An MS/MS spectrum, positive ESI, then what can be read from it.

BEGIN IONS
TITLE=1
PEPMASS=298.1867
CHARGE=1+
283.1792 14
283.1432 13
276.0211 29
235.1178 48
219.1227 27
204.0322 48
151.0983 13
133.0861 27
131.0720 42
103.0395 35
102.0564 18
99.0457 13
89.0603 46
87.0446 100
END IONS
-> Ion C12H28NO7+, likely [M+NH4]+ of C12H24O7; structure open. This scan alone may not settle the call. Estimated probability 0.85. Observed at 44 s.
Ranked candidates for C12H24O7 [M+NH4]+: 0.39 CCOC(=O)COCCOCCOCCOCCO; 0.61 not listed
Peak formulas, by exact mass: m/z 235.1178 C10H19O6+ loss of C2H9NO; m/z 219.1227 C10H19O5+ loss of C2H9NO2; m/z 103.0395 C4H7O3+; m/z 89.0603 C4H9O2+; m/z 87.0446 C4H7O2+

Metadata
Organism: Homo sapiens
MS platform: Q Exactive
Study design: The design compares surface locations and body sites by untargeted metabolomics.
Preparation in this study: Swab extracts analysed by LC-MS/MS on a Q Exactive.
Material: skin swab
Study: MS Human habitat Group 3
Keywords: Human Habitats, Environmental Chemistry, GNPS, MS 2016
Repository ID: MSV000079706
